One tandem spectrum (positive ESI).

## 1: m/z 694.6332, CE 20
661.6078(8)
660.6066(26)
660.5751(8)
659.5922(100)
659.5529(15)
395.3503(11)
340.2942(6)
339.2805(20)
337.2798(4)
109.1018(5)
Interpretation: The ion is C43H84NO5+. This scan alone may not settle the call. Observed at 6.8 min.

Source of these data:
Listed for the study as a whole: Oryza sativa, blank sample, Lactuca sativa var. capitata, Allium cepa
Acquired on: Waters Xevo G2 Q-Tof
Run details: tissue: seed; organism: Brassica napus
Data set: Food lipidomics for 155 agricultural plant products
